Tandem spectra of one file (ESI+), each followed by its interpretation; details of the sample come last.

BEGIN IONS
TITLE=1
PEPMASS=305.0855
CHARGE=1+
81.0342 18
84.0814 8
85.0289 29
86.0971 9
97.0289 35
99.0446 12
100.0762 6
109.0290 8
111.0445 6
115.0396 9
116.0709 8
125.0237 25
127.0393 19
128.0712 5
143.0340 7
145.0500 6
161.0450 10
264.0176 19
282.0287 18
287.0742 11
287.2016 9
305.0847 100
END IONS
Mass differences fit C6H10O5 to 143.0340, C6H12O6 to 125.0237. Fragments with one fitting formula: 161.0450 C6H9O5+, 145.0500 C6H9O4+, 143.0340 C6H7O4+, 128.0712 C6H10NO2+, 127.0393 C6H7O3+, 125.0237 C6H5O3+, 116.0709 C5H10NO2+, 115.0396 C5H7O3+, 111.0445 C6H7O2+, 109.0290 C6H5O2+, 100.0762 C5H10NO+, 99.0446 C5H7O2+, 97.0289 C5H5O2+, 86.0971 C5H12N+, 85.0289 C4H5O2+, 84.0814 C5H10N+, 81.0342 C5H5O+. Possible markers: 86.0971 (leucine or isoleucine immonium), 84.0814 (lysine or pipecolate immonium). Candidate ion formulas, none certain: C11H14N4NaO5+ 0.13. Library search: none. tR 0.4 min.

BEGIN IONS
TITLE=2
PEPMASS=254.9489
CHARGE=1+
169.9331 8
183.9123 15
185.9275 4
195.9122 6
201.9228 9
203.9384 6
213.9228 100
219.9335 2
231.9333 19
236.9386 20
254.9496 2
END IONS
Likely inorganic or metal-containing ion. (p = 0.80). tR 1.3 min.

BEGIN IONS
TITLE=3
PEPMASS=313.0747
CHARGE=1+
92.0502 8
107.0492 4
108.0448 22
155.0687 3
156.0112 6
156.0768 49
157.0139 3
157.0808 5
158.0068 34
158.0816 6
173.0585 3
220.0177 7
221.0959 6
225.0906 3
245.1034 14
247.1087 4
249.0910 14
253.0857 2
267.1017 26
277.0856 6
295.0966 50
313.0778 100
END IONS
Fragments with one fitting formula: 157.0139 C6H5O5+, 156.0768 C6H10N3O2+, 108.0448 C6H6NO+, 107.0492 C7H7O+, 92.0502 C6H6N+. No confident formula. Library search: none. tR 3.9 min.

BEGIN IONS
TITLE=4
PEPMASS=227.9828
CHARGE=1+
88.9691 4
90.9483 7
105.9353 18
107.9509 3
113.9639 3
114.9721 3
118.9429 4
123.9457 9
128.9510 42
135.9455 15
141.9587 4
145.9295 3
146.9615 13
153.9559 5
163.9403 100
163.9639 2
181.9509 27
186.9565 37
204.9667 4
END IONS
Likely inorganic or metal-containing ion. (p = 0.80). tR 4.3 min.

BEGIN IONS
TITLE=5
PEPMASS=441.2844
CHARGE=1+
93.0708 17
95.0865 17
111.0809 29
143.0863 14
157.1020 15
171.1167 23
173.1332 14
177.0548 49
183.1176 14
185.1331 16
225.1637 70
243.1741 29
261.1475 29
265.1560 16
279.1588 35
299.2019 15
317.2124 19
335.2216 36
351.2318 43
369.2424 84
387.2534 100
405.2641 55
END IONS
Ion formula probably C24H41O7+. Class: Steroids and steroid derivatives. (p = 0.69). tR 4.3 min.
Peak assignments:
405.2641 C24H37O5+
387.2534 C24H35O4+
369.2424 C24H33O3+
351.2318 C24H31O2+
335.2216 C20H31O4+
279.1588 C16H23O4+
225.1637 C17H21+
185.1331 C14H17+
183.1176 C14H15+
177.0548 C10H9O3+
173.1332 C13H17+
171.1167 C13H15+
157.1020 C12H13+
143.0863 C11H11+
111.0809 C7H11O+
95.0865 C7H11+
93.0708 C7H9+

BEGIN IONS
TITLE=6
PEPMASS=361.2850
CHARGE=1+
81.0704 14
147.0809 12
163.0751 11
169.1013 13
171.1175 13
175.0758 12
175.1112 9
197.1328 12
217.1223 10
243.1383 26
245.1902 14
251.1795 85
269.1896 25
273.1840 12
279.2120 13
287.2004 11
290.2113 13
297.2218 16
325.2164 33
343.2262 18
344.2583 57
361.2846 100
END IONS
Ion formula probably C22H37N2O2+. (p = 0.53). tR 4.5 min.
Peak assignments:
361.2846 C22H37N2O2+ (precursor)
344.2583 C22H34NO2+
297.2218 C21H29O+
290.2113 C18H28NO2+
287.2004 C19H27O2+
279.2120 C21H27+
251.1795 C19H23+
245.1902 C17H25O+
217.1223 C14H17O2+
197.1328 C15H17+
175.1112 C12H15O+
175.0758 C11H11O2+
171.1175 C13H15+
169.1013 C13H13+
163.0751 C10H11O2+
147.0809 C10H11O+
81.0704 C6H9+

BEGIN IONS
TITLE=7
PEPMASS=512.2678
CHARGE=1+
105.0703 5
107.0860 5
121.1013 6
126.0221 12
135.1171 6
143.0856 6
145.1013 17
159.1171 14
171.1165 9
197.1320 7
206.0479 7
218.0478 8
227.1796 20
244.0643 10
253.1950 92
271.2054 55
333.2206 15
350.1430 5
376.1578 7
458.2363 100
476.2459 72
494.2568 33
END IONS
Ion formula probably C26H42NO7S+. Class: Steroids and steroid derivatives. (p = 0.88). tR 4.5 min.
Peak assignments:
494.2568 C26H40NO6S+
458.2363 C26H36NO4S+
350.1430 C18H24NO4S+
271.2054 C19H27O+
253.1950 C19H25+
244.0643 C10H14NO4S+
227.1796 C17H23+
218.0478 C8H12NO4S+
206.0479 C7H12NO4S+
197.1320 C15H17+
171.1165 C13H15+
159.1171 C12H15+
145.1013 C11H13+
143.0856 C11H11+
126.0221 C2H8NO3S+
107.0860 C8H11+
105.0703 C8H9+

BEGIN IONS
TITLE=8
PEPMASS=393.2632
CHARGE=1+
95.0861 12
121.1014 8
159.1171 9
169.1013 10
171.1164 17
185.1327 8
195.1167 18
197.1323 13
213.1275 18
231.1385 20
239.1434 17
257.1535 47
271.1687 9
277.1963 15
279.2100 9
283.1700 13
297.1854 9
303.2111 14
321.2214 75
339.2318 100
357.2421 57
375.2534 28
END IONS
Ion C23H37O5+, likely [M+H]+ of C23H36O5; structure open. Class: Steroids and steroid derivatives. (p = 0.89). tR 4.6 min.
Chance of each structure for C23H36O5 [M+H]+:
0.48 CC(CC(=O)O)C1CCC2C3C(=O)CC4CC(O)CCC4(C)C3CC(O)C12C
0.06 CC(CCC(=O)O)C1CCC2C3C(O)CC4CC(O)CCC4(C)C3CC3OC312
0.04 20,22-dihydrodigoxigenin, CC12CCC(O)CC1CCC1C2CC(O)C2(C)C(C3COC(=O)C3)CCC12O
0.03 CC(CCC(=O)O)C1CCC2C3CCC4CC(O)CCC4(C)C3C(=O)C(O)C12
0.39 something else
Peak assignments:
375.2534 C23H35O4+
357.2421 C23H33O3+
339.2318 C23H31O2+
321.2214 C23H29O+
303.2111 C23H27+
297.1854 C20H25O2+
277.1963 C21H25+
231.1385 C15H19O2+
213.1275 C15H17O+
197.1323 C15H17+
195.1167 C15H15+
185.1327 C14H17+
171.1164 C13H15+
169.1013 C13H13+
159.1171 C12H15+
95.0861 C7H11+

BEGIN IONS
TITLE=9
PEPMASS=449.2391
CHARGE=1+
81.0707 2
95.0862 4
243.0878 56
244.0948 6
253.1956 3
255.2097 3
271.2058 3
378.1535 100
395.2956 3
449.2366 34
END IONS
Candidate ion formulas, none certain: C22H33N4O6+ 0.72. Top candidate: [M+H]+ of C22H32N4O6. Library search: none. tR 4.6 min.

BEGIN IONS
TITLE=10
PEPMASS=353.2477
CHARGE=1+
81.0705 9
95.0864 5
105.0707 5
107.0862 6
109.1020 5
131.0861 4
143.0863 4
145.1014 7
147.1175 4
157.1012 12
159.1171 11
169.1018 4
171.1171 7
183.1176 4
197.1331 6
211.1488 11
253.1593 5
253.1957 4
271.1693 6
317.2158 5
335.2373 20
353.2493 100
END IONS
Mass differences fit H2O to 335.2373. Fragments with one fitting formula: 171.1171 C13H15+, 169.1018 C13H13+, 159.1171 C12H15+, 157.1012 C12H13+, 145.1014 C11H13+, 143.0863 C11H11+, 131.0861 C10H11+, 107.0862 C8H11+, 81.0705 C6H9+. No confident formula. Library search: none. tR 4.7 min.

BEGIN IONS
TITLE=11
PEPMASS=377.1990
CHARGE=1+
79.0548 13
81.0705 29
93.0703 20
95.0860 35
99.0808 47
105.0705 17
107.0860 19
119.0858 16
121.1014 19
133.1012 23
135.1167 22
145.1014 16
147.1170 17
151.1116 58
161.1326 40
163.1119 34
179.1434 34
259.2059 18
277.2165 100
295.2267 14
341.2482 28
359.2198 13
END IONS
Fragments with one fitting formula: 163.1119 C11H15O+, 161.1326 C12H17+, 151.1116 C10H15O+, 145.1014 C11H13+, 119.0858 C9H11+, 107.0860 C8H11+, 105.0705 C8H9+, 99.0808 C6H11O+, 95.0860 C7H11+, 93.0703 C7H9+, 81.0705 C6H9+, 79.0548 C6H7+. Candidate ion formulas, none certain: C21H30ClN2O2+ 0.48; C20H30N2O3P+ 0.15. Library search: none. tR 4.8 min.

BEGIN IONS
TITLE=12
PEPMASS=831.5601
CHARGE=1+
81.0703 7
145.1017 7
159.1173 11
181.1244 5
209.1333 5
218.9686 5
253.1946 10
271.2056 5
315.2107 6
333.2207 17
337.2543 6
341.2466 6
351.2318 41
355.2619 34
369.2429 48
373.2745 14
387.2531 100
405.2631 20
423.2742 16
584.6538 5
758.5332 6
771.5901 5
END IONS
Fragments with one fitting formula: 159.1173 C12H15+, 145.1017 C11H13+, 81.0703 C6H9+. No confident formula. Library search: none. tR 4.8 min.

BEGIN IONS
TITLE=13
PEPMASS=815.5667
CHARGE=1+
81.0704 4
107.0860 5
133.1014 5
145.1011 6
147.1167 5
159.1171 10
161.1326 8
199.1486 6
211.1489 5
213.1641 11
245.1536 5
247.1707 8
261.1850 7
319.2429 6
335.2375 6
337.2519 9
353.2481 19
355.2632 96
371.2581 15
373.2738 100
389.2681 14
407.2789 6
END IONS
Fragments with one fitting formula: 161.1326 C12H17+, 159.1171 C12H15+, 145.1011 C11H13+. No confident formula. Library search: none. tR 5.1 min.

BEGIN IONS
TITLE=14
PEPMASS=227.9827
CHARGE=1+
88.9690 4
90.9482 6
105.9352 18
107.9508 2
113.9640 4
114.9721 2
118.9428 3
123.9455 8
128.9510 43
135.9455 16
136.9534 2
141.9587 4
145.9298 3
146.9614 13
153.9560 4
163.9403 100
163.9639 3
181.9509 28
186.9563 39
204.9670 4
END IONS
Likely inorganic or metal-containing ion. (p = 0.80). tR 5.2 min.

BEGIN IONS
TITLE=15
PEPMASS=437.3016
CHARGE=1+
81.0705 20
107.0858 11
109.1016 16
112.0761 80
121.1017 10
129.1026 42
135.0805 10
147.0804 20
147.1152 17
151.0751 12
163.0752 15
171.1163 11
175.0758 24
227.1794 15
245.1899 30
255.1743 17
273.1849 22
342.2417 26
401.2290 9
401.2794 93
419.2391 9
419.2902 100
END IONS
Ion formula probably C24H41N2O5+. (p = 0.69). tR 5.2 min.
Peak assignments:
419.2902 C24H39N2O4+
273.1849 C18H25O2+
245.1899 C17H25O+
227.1794 C17H23+
175.0758 C11H11O2+
171.1163 C13H15+
163.0752 C10H11O2+
151.0751 C9H11O2+
147.0804 C10H11O+
135.0805 C9H11O+
129.1026 C6H13N2O+
112.0761 C6H10NO+
109.1016 C8H13+
107.0858 C8H11+
81.0705 C6H9+

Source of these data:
Organism: Mus musculus
Instrument: Q Exactive
Study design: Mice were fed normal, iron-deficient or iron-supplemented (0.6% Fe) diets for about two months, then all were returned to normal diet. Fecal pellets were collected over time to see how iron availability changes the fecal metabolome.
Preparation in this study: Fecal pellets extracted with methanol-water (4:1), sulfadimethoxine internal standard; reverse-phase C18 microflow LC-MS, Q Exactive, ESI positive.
Run details: health: healthy; extract: methanol-water (4:1); treatment: iron-supplemented diet (0.6% Fe); time: day 4; material: feces; method: C18 reverse phase, ESI positive, Q Exactive, microflow; diet phase: returned to normal diet
Dataset: 09182020 Mouse diet study microflow
Repository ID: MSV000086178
